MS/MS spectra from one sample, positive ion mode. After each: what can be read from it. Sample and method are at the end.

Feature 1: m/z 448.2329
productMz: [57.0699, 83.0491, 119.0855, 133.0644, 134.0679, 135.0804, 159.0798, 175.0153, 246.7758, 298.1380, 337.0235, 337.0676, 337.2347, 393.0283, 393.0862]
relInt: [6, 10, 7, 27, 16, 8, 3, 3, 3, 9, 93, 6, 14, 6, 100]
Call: Best ion formula, uncertain: C24H34NO7+. A better scan would help confirm this. Some main peaks are unassigned, so the spectrum may be mixed. tR 11.1 min.

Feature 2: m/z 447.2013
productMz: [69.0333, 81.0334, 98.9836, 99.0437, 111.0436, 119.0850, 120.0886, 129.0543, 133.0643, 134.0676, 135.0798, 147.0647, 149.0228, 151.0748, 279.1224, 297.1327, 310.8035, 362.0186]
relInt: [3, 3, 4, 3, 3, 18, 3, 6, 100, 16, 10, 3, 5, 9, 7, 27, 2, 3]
ion: [null, null, null, null, null, "C9H11+", null, "C6H9O3+", "C9H9O+", null, "C9H11O+", null, "C8H5O3+", "C9H11O2+", "C15H19O5+ (C9H12O3 lost)", "C15H21O6+ (C9H10O2 lost)", null, null]
Call: Likely formula C24H30O8 ([M+H]+, ion C24H31O8+). Likely class: Benzene and substituted derivatives. tR 11.1 min.

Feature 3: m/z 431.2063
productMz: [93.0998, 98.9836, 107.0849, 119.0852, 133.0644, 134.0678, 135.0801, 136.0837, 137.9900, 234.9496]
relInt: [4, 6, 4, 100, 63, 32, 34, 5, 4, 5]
ion: [null, null, null, "C9H11+", "C9H9O+", null, "C9H11O+", null, null, null]
Call: Best ion formula, uncertain: C24H31O7+. tR 11.1 min.

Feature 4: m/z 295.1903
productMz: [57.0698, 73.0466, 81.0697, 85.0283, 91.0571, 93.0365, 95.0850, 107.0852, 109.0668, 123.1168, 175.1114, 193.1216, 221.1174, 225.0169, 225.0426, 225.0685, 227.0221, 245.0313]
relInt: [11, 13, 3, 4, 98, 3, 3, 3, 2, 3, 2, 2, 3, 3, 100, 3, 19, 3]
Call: Likely siloxane background ion. tR 11.1 min.

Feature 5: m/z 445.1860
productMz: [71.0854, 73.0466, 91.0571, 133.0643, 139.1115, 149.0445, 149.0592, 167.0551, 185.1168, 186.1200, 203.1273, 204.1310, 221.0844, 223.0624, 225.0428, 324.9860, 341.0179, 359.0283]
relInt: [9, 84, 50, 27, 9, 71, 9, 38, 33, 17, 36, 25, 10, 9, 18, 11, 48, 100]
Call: Likely siloxane background ion. tR 11.1 min.

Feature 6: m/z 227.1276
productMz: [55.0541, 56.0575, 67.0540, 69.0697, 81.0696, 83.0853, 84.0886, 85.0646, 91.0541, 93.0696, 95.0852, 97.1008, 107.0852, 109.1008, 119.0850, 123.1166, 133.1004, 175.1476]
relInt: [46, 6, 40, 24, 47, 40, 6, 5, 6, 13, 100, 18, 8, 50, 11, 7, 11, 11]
ion: ["C4H7+ (C8H12O4 lost)", null, "C5H7+ (C7H12O4 lost)", "C5H9+ (C7H10O4 lost)", "C6H9+ (C6H10O4 lost)", "C6H11+ (C6H8O4 lost)", null, "C5H9O+ (C7H10O3 lost)", "C7H7+ (C5H12O4 lost)", "C7H9+ (C5H10O4 lost)", "C7H11+ (C5H8O4 lost)", "C7H13+ (C5H6O4 lost)", "C8H11+ (C4H8O4 lost)", "C8H13+ (C4H6O4 lost)", "C9H11+ (C3H8O4 lost)", "C9H15+ (C3H4O4 lost)", "C10H13+ (C2H6O4 lost)", null]
Call: Likely formula C12H18O4 ([M+H]+, ion C12H19O4+). tR 11.1 min.

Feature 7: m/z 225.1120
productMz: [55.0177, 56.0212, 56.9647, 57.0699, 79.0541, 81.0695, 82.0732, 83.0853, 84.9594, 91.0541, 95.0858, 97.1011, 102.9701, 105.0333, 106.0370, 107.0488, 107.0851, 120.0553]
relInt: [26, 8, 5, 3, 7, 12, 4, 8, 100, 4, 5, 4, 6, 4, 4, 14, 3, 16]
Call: Composition C12H17O4+; not identified further. A better scan would help confirm this. Some main peaks are unassigned, so the spectrum may be mixed. tR 11.1 min.

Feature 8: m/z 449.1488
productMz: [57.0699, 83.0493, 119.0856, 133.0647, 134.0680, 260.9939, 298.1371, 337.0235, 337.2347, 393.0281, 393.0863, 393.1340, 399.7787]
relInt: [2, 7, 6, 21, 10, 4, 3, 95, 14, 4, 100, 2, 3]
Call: Candidate ion formulas, none certain: C20H25N4O6S+ (score 0.61, explains 80%); C28H21N2O4+ (score 0.11, explains 76%). The first would be C20H24N4O6S as [M+H]+. Under C20H25N4O6S+: fragment formulas: 393.0863 C16H17N4O6S+, 337.0235 C12H9N4O6S+, 133.0647 C9H9O+, 119.0856 C9H11+, 83.0493 C5H7O+. tR 11.1 min.

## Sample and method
Sample origin: Homo sapiens
MS platform: Orbitrap Eclipse
Material: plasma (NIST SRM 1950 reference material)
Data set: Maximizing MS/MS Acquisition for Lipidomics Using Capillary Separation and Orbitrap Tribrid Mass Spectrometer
Keywords: lipidomics, nanoLC, tribrid instrument
Accession: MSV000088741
